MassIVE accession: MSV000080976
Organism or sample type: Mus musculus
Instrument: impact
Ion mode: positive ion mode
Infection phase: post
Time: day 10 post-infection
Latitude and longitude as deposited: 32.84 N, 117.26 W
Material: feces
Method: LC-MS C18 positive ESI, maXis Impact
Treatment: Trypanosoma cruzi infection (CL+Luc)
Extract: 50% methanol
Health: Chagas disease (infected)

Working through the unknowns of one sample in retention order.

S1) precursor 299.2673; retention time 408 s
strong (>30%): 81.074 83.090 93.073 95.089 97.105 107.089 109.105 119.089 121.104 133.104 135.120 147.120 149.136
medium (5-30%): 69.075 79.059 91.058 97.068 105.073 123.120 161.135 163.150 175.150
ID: No confident match or formula.

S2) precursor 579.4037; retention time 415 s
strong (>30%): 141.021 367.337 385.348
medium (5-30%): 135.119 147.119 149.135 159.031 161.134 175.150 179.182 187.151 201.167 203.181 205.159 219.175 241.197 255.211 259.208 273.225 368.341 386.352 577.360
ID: Fragments with one fitting formula: 161.134 C12H17+, 147.119 C11H15+.

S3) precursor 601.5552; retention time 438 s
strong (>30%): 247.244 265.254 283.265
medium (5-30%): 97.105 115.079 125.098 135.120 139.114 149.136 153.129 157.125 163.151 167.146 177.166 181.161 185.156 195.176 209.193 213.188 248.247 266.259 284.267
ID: Fragments with one fitting formula: 167.146 C11H19O+, 153.129 C10H17O+, 139.114 C9H15O+, 125.098 C8H13O+. Ranked ion formulas (unconfirmed): C40H73O3+ (score 0.39, explains 65%).

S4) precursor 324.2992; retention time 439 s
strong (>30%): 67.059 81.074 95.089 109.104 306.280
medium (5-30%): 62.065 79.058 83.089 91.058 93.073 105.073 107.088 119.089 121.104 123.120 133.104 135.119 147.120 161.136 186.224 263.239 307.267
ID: Unknown.

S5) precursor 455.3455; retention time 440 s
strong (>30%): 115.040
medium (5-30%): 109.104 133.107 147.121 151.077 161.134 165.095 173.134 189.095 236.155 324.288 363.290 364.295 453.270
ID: Fragments with one fitting formula: 173.134 C13H17+, 161.134 C12H17+, 115.040 C5H7O3+.

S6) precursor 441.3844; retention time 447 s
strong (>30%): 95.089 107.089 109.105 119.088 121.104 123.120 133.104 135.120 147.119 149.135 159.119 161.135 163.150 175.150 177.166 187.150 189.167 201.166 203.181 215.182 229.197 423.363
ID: Fragments with one fitting formula: 163.150 C12H19+, 149.135 C11H17+.

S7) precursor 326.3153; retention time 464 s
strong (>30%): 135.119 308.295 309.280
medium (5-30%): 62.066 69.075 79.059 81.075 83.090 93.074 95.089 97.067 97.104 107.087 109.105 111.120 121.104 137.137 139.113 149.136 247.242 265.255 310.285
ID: Fragments with one fitting formula: 107.087 C8H11+, 97.067 C6H9O+.

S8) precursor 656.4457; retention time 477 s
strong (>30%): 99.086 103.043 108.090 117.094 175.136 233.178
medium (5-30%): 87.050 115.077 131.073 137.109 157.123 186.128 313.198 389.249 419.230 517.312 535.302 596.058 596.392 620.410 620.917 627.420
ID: Fragments with one fitting formula: 137.109 C8H13N2+, 115.077 C6H11O2+.

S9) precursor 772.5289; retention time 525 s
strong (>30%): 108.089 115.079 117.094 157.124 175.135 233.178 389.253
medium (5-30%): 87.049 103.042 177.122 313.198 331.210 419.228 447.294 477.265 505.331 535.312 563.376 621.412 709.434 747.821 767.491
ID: Fragments with one fitting formula: 157.124 C9H17O2+.

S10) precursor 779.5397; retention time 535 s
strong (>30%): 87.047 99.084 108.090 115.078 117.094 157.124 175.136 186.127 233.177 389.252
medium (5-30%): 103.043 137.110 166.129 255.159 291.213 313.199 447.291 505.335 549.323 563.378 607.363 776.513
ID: Fragments with one fitting formula: 157.124 C9H17O2+.

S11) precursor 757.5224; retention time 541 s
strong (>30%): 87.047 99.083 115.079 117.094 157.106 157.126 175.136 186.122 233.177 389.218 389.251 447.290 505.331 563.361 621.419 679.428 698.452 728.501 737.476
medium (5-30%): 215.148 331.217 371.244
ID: Neutral losses: C3H9N to 698.452.

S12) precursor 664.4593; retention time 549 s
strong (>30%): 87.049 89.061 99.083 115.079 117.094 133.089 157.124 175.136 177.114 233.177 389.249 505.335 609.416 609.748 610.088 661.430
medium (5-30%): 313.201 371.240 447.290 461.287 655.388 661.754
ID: Fragments with one fitting formula: 157.124 C9H17O2+, 89.061 C4H9O2+.

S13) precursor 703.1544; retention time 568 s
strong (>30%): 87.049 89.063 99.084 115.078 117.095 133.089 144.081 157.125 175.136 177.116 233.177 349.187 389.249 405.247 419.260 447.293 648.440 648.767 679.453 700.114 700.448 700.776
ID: Reads as siloxane background ion. A better scan would help confirm this.

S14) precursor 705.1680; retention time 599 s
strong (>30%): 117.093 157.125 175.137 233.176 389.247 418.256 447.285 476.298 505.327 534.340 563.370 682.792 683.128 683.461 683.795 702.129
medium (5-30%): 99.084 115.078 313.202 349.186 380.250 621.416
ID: Fragments with one fitting formula: 117.093 C6H13O2+.

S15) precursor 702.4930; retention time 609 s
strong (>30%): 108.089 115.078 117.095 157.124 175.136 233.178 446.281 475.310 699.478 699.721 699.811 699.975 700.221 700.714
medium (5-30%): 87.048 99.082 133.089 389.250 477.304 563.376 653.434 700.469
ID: Fragments with one fitting formula: 157.124 C9H17O2+, 99.082 C6H11O+.
